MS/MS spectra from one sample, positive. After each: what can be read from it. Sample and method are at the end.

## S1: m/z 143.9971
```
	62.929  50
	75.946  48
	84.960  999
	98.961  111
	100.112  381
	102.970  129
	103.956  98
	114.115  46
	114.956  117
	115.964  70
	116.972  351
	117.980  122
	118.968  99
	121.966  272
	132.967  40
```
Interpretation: Likely inorganic or metal-containing ion. Confidence 0.80. Observed at 3.0 min.

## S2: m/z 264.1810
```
	69.070  88 C5H9+
	83.086  44 C6H11+
	97.101  182 C7H13+
	107.086  45 C8H11+
	125.060  87 C7H9O2+
	125.096  265 C8H13O+
	143.071  238 C7H11O3+
	161.081  73 C7H13O4+
	171.102  139 C9H15O3+
	189.112  200 C9H17O4+
	229.144  999 C12H21O4+
	230.147  144
```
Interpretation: Tentatively 9-(3-hydroxypropoxy)-9-oxononanoic acid, O=C(O)CCCCCCCC(=O)OCCCO or a related isomer (C12H22O5, [M+NH4]+). Confidence 0.52. Observed at 3.2 min.
Structure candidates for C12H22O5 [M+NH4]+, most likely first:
0.31 9-(3-hydroxypropoxy)-9-oxononanoic acid, O=C(O)CCCCCCCC(=O)OCCCO
0.19 9-(2-hydroxypropoxy)-9-oxononanoic acid, CC(O)COC(=O)CCCCCCCC(=O)O
0.50 something else

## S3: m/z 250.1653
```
	55.055  65 C4H7+
	69.070  117 C5H9+
	83.049  65 C5H7O+
	83.086  121 C6H11+
	101.060  338 C5H9O2+
	105.091  45 C5H13O2+
	111.044  578 C6H7O2+
	111.081  71 C7H11O+
	129.055  496 C6H9O3+
	147.065  250 C6H11O4+
	157.086  103 C8H13O3+
	175.097  133 C8H15O4+
	215.128  999 C11H19O4+
	216.131  127
	233.139  73 C11H21O5+
```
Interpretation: [M+NH4]+ of C11H20O5; best candidate, uncertain: neopentyl glycol adipate, CC(C)(CO)COC(=O)CCCCC(=O)O. Class: Hydroxy acids and derivatives. Confidence 0.64. Observed at 2.9 min.
Structure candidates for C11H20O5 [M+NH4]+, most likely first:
0.64 neopentyl glycol adipate, CC(C)(CO)COC(=O)CCCCC(=O)O
0.04 6-(2-hydroxypentoxy)-6-oxohexanoic acid, CCCC(O)COC(=O)CCCCC(=O)O
0.04 6-(3-hydroxypentoxy)-6-oxohexanoic acid, CCC(O)CCOC(=O)CCCCC(=O)O
0.03 6-(5-hydroxypentoxy)-6-oxohexanoic acid, O=C(O)CCCCC(=O)OCCCCCO
0.25 something else

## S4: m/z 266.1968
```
	59.050  115 C3H7O+
	87.044  113 C4H7O2+
	89.060  778 C4H9O2+
	90.063  45
	103.075  48 C5H11O2+
	105.034  166 C7H5O+
	133.086  999 C6H13O3+
	163.076  208
	191.128  68 C9H19O4+
```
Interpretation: Ion C12H28NO5+, likely [M+NH4]+ of C12H24O5; structure open. Confidence 0.86. Observed at 3.1 min.
Structure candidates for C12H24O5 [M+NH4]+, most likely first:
0.06 CC1COCCOCCOCCOC(C)CO1 (in silico)
0.05 3-methyl-1,4,7,10,13-pentaoxacyclohexadecane, CC1COCCCOCCOCCOCCO1
0.04 1,4,7,10,14-pentaoxacycloheptadecane, C1COCCCOCCOCCOCCOC1
0.85 something else

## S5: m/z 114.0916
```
	55.055  34 C4H7+
	55.935  66
	62.024  25
	68.050  33 C4H6N+
	69.070  54 C5H9+
	70.066  76 C4H8N+
	71.030  237
	72.028  36
	72.081  100 C4H10N+
	72.938  106
	79.054  34 C6H7+
	80.035  42
	86.060  55 C4H8NO+
	90.001  23
	90.948  27
	96.081  149 C6H10N+
	97.065  49 C6H9O+
	114.092  999 C6H12NO+ (precursor)
```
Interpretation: Ion C6H12NO+, likely [M+H]+ of C6H11NO; structure open. Confidence 0.73. Observed at 3.1 min.

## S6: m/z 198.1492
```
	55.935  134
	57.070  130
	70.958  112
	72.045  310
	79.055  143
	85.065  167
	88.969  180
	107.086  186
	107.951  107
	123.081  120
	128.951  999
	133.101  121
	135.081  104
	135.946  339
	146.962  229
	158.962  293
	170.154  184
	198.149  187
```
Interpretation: Ion formula probably C11H20NO2+. Some main peaks are unassigned, so the spectrum may be mixed. Observed at 3.0 min.

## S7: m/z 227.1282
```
	67.055  193 C5H7+
	81.070  371 C6H9+
	90.977  999
	95.086  372 C7H11+
	111.044  190 C6H7O2+
	113.060  437 C6H9O2+
	116.952  271
	119.975  246
	123.081  790 C8H11O+
	128.951  195
	133.101  236 C10H13+
	149.060  222 C9H9O2+
	151.076  393 C9H11O2+
	163.112  242 C11H15O+
	163.941  408
	163.965  309
	181.951  196
	227.128  422 C12H19O4+ (precursor)
```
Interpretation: Ion C12H19O4+, likely [M+H]+ of C12H18O4; structure open. Confidence 0.72. Observed at 3.1 min.
Structure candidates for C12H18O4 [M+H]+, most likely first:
0.10 bis(prop-2-enyl) hexanedioate, C=CCOC(=O)CCCCC(=O)OCC=C
0.90 something else

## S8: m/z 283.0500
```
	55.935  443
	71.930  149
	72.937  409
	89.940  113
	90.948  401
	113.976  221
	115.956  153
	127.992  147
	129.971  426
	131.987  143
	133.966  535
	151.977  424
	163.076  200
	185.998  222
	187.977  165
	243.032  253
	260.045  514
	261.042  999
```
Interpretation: Likely inorganic or metal-containing ion. Confidence 0.80. Observed at 2.9 min.

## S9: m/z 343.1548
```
	105.034  635 C7H5O+
	106.037  66
	163.076  999 C10H11O2+
	164.079  119
	277.102  50
```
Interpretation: Tentatively Di(propylene glycol) dibenzoate, CC(COCC(C)OC(=O)c1ccccc1)OC(=O)c1ccccc1 or a related isomer (C20H22O5, [M+H]+). A better scan would help confirm this. Confidence 0.69. Observed at 2.9 min.
Structure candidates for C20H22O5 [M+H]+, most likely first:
0.40 Di(propylene glycol) dibenzoate, CC(COCC(C)OC(=O)c1ccccc1)OC(=O)c1ccccc1
0.09 2-(2-benzoyloxypropoxy)propyl benzoate, CC(COC(=O)c1ccccc1)OCC(C)OC(=O)c1ccccc1
0.07 3-(3-benzoyloxypropoxy)propyl benzoate, O=C(OCCCOCCCOC(=O)c1ccccc1)c1ccccc1
0.44 something else

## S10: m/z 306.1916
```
	67.055  154 C5H7+
	85.029  131 C4H5O2+
	86.097  55
	93.070  57 C7H9+
	101.023  312 C4H5O3+
	107.049  50 C7H7O+
	111.081  41 C7H11O+
	121.065  339 C8H9O+
	126.128  57
	137.096  40 C9H13O+
	139.076  151 C8H11O2+
	149.060  222 C9H9O2+
	167.071  488 C9H11O3+
	168.074  61
	185.081  999
	186.084  96
	253.144  216 C14H21O4+
	271.154  198 C14H23O5+
```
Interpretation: Ion C14H28NO6+, likely [M+NH4]+ of C14H24O6; structure open. Confidence 0.93. Observed at 2.9 min.

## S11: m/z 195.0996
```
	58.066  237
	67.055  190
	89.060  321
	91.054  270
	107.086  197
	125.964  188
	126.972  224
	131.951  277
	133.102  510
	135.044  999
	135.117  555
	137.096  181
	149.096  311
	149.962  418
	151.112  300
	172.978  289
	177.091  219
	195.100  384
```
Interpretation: Ion formula probably C9H16NaO3+. Observed at 3.0 min.

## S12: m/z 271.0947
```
	69.070  90 C5H9+
	79.055  91 C6H7+
	81.070  173 C6H9+
	82.945  48
	95.086  207 C7H11+
	101.023  48 C4H5O3+
	105.070  121 C8H9+
	123.081  999 C8H11O+
	141.091  269 C8H13O2+
	151.076  550 C9H11O2+
	169.086  307 C9H13O3+
	187.097  451 C9H15O4+
	245.070  47
	249.092  47
	255.160  520
	271.095  95 C11H20KO5+ (precursor)
```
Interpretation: Tentatively 8-(3-hydroxypropoxy)-8-oxooctanoic acid, O=C(O)CCCCCCC(=O)OCCCO or a related isomer (C11H20O5, [M+K]+). This ion alone may not settle the call. Confidence 0.51. Observed at 2.9 min.

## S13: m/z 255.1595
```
	89.060  113
	97.065  123 C6H9O+
	105.034  151 C7H5O+
	111.044  203 C6H7O2+
	123.081  188 C8H11O+
	129.055  109 C6H9O3+
	135.117  139 C10H15+
	137.096  141 C9H13O+
	141.055  450 C7H9O3+
	149.060  347
	163.076  117
	179.107  107 C11H15O2+
	193.123  160 C12H17O2+
	203.107  122 C13H15O2+
	211.133  141 C12H19O3+
	221.118  238 C13H17O3+
	239.128  999 C13H19O4+
	255.157  203 C14H23O4+ (precursor)
```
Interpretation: The ion is C14H23O4+. A better scan would help confirm this. Confidence 0.98. Observed at 3.1 min.

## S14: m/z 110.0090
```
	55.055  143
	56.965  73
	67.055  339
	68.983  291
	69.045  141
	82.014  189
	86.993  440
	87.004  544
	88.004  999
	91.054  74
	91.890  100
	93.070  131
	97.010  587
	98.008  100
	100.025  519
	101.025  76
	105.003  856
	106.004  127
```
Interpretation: Reads as magnesium adduct ion (MgC3H4NO2+). A better scan would help confirm this. Confidence 0.87. Observed at 3.1 min.

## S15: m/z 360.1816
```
	105.034  476 C7H5O+
	163.076  999 C10H11O2+
	164.079  100
	174.055  53 C10H8NO2+
	191.082  45
	291.118  52
```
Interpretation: [M+NH4]+ of C20H22O5; best candidate, uncertain: Di(propylene glycol) dibenzoate, CC(COCC(C)OC(=O)c1ccccc1)OC(=O)c1ccccc1. Confidence 0.62. Observed at 3.2 min.
Structure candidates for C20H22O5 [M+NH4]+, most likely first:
0.62 Di(propylene glycol) dibenzoate, CC(COCC(C)OC(=O)c1ccccc1)OC(=O)c1ccccc1
0.14 2-(2-benzoyloxypropoxy)propyl benzoate, CC(COC(=O)c1ccccc1)OCC(C)OC(=O)c1ccccc1
0.06 2-(1-benzoyloxypropan-2-yloxy)propyl benzoate, CC(COC(=O)c1ccccc1)OC(C)COC(=O)c1ccccc1
0.04 3-(3-benzoyloxypropoxy)propyl benzoate, O=C(OCCCOCCCOC(=O)c1ccccc1)c1ccccc1
0.14 something else

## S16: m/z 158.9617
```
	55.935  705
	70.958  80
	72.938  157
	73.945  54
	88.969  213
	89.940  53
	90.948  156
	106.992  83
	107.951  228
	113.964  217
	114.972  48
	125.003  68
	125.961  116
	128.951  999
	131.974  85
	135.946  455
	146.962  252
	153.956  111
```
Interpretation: Likely inorganic or metal-containing ion. Confidence 0.80. Observed at 3.0 min.

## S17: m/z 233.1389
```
	55.055  278 C4H7+
	69.070  318 C5H9+
	73.029  192 C3H5O2+
	83.049  168 C5H7O+
	83.086  822 C6H11+
	97.065  492 C6H9O+
	99.044  246 C5H7O2+
	101.060  721 C5H9O2+
	111.044  667 C6H7O2+
	111.081  509 C7H11O+
	129.055  604 C6H9O3+
	147.065  256 C6H11O4+
	157.086  495 C8H13O3+
	173.081  178 C8H13O4+
	175.097  530 C8H15O4+
	215.128  999 C11H19O4+
	216.132  165
	217.107  388 C10H17O5+
```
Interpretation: Tentatively 8-(3-hydroxypropoxy)-8-oxooctanoic acid, O=C(O)CCCCCCC(=O)OCCCO or a related isomer (C11H20O5, [M+H]+). Confidence 0.52. Observed at 3.0 min.
Structure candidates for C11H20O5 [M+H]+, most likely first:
0.38 8-(3-hydroxypropoxy)-8-oxooctanoic acid, O=C(O)CCCCCCC(=O)OCCCO
0.04 CC(O)COC(=O)CCCCCCC(=O)O (in silico)
0.58 something else

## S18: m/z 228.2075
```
	72.081  999 C4H10N+
	73.084  47
	81.070  53 C6H9+
	109.065  61 C7H9O+
	116.952  51
	123.081  43 C8H11O+
	128.951  64
	149.060  65
	156.139  385 C9H18NO+
	157.142  56
	163.941  112
	163.965  64
	167.107  45
	183.149  458 C10H19N2O+
	184.153  57
	186.957  43
	195.102  45
	213.112  129
```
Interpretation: Ion formula probably C12H26N3O+. Confidence 0.58. Observed at 3.1 min.

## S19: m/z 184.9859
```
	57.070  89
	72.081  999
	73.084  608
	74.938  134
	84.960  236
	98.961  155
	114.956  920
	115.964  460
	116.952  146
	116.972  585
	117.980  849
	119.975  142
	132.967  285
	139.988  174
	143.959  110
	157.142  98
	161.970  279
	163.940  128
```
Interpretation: Likely inorganic or metal-containing ion. Confidence 0.80. Observed at 3.0 min.

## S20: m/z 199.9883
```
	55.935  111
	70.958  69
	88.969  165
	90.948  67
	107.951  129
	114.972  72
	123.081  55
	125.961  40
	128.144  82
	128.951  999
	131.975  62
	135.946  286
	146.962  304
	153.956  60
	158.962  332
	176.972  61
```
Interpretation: Likely inorganic or metal-containing ion. Confidence 0.80. Observed at 3.1 min.

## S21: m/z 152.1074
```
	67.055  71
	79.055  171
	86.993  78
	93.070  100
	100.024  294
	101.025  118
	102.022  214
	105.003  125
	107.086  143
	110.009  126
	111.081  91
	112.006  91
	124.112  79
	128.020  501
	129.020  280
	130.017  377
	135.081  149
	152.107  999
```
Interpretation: Precursor loses NH3 to 135.081, CO to 124.112, CH3NO to 107.086. By mass alone: 135.081 C9H11O+, 124.112 C8H14N+, 111.081 C7H11O+, 107.086 C8H11+, 93.070 C7H9+, 79.055 C6H7+, 67.055 C5H7+. Observed at 3.2 min.

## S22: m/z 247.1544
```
	55.055  129 C4H7+
	67.055  66 C5H7+
	69.070  346 C5H9+
	79.055  82 C6H7+
	83.086  160 C6H11+
	97.065  77 C6H9O+
	97.101  564 C7H13+
	107.086  134 C8H11+
	125.060  281 C7H9O2+
	125.096  656 C8H13O+
	126.100  60
	143.071  498 C7H11O3+
	153.091  59 C9H13O2+
	161.081  100 C7H13O4+
	171.102  215 C9H15O3+
	189.112  307 C9H17O4+
	229.144  999 C12H21O4+
	230.147  143
```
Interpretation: [M+H]+ of C12H22O5; best candidate, uncertain: 9-(3-hydroxypropoxy)-9-oxononanoic acid, O=C(O)CCCCCCCC(=O)OCCCO. Confidence 0.56. Observed at 3.2 min.
Structure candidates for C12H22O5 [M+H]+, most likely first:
0.56 9-(3-hydroxypropoxy)-9-oxononanoic acid, O=C(O)CCCCCCCC(=O)OCCCO
0.08 7-(5-hydroxypentoxy)-7-oxoheptanoic acid, O=C(O)CCCCCC(=O)OCCCCCO
0.04 9-(2-hydroxypropoxy)-9-oxononanoic acid, CC(O)COC(=O)CCCCCCCC(=O)O
0.32 something else

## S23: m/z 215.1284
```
	69.070  156 C5H9+
	71.050  185 C4H7O+
	72.081  411
	80.948  150
	83.086  159 C6H11+
	95.086  266 C7H11+
	97.065  999 C6H9O+
	99.044  454 C5H7O2+
	111.044  165 C6H7O2+
	113.060  191 C6H9O2+
	121.101  147 C9H13+
	123.081  327 C8H11O+
	133.102  258 C10H13+
	151.112  185 C10H15O+
	155.071  149 C8H11O3+
	173.081  187 C8H13O4+
	181.122  267
	215.128  231 C11H19O4+ (precursor)
```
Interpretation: Ion formula probably C11H19O4+. Confidence 0.60. Observed at 3.0 min.

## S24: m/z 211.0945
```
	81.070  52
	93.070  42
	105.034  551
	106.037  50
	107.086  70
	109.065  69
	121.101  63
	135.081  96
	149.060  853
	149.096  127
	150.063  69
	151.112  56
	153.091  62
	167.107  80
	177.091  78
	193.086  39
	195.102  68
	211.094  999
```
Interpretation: The ion is C9H16NaO4+. This ion alone may not settle the call. Observed at 2.9 min.

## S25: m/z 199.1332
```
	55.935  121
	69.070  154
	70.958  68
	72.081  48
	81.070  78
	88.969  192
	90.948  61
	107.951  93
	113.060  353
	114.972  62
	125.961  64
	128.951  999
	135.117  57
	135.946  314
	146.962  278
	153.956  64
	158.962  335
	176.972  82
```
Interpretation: The ion is C11H19O3+. A better scan would help confirm this. Some main peaks are unassigned, so the spectrum may be mixed. Observed at 3.1 min.

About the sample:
Species: Mus musculus
Acquired on: Q Exactive
Study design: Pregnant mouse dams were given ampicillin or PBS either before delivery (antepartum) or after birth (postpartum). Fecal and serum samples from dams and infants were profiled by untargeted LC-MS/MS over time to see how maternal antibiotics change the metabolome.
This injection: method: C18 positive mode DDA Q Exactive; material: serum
Dataset: Maternal Infant Mouse Antibiotics
MassIVE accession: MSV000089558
